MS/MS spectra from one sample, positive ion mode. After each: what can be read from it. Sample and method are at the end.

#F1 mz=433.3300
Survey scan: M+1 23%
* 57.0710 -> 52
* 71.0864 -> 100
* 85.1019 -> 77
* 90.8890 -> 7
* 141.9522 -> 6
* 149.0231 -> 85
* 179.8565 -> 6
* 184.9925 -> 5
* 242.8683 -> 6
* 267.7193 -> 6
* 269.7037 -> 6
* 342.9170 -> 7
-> Ion C27H45O4+, likely [M+H]+ of C27H44O4; structure open. Likely class: Benzene and substituted derivatives. Confidence 0.91. RT = 1161 s CE 30.
Structure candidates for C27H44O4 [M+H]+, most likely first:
- CC(C)CCCCCCCOC(=O)c1ccccc1C(=O)OCCCCCCC(C)C 14%
- 2-O-decyl 1-O-nonyl benzene-1,2-dicarboxylate, CCCCCCCCCCOC(=O)c1ccccc1C(=O)OCCCCCCCCC 9%
- none of these 77%

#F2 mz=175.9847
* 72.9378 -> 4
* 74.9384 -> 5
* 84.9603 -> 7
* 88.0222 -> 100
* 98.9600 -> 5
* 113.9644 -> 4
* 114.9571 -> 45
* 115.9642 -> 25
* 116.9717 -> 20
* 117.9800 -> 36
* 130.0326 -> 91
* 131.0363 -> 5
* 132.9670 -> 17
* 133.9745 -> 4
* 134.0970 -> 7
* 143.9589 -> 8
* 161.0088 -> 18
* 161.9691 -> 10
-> Reads as inorganic or metal-containing ion. A better scan would help confirm this. Confidence 0.78. RT = 1161 s CE 30.

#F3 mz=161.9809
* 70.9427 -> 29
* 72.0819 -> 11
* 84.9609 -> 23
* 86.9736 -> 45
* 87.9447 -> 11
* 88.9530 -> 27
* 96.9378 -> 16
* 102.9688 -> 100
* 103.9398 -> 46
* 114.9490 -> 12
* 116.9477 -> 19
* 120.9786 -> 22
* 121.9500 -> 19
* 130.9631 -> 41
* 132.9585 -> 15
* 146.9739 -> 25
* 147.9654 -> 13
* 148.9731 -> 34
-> Reads as inorganic or metal-containing ion. Confidence 0.80. RT = 1161 s CE 30.

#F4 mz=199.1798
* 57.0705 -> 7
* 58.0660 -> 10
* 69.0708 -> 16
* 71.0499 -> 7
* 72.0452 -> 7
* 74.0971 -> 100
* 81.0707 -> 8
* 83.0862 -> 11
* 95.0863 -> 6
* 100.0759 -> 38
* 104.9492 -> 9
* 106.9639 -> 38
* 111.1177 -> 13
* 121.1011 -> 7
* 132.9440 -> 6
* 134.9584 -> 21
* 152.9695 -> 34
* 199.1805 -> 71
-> Tentative composition C11H23N2O+. A better scan would help confirm this. Confidence 0.80. The spectrum may be mixed. RT = 1163 s CE 30.
Structure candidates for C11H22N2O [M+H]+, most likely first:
- 3-cyclohexyl-1,1-diethylurea, CCN(CC)C(=O)NC1CCCCC1 14%
- none of these 86%

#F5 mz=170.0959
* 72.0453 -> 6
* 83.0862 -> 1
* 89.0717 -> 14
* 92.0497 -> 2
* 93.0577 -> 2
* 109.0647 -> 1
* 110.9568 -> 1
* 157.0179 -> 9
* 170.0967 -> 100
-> Precursor loses C6H6 to 92.0497. The ion is C12H12N+. RT = 1163 s CE 30.

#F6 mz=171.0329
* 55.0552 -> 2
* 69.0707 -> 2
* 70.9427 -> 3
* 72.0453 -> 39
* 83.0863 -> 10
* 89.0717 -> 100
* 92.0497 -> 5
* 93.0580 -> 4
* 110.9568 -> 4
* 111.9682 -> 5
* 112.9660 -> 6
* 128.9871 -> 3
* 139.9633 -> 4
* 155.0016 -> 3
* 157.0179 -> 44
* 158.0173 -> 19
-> Unassigned. The spectrum may be mixed. RT = 1163 s CE 30.

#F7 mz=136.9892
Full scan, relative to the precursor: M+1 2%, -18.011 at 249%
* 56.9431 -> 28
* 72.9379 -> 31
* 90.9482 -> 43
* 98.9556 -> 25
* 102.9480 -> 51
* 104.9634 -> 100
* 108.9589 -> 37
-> Reads as inorganic or metal-containing ion. Confidence 0.80. RT = 1163 s CE 30.

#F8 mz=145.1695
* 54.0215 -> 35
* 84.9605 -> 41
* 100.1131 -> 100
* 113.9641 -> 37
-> Precursor loses C2H7N to 100.1131. Ion C8H21N2+, likely [M+H]+ of C8H20N2; structure open. RT = 1163 s CE 30.

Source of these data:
Organism: Homo sapiens
MS platform: Agilent 6545 QTOF
Genotype: control (empty vector)
Material: breast cancer cells
Extract: 80% methanol
Strain: MDA-MB-231
This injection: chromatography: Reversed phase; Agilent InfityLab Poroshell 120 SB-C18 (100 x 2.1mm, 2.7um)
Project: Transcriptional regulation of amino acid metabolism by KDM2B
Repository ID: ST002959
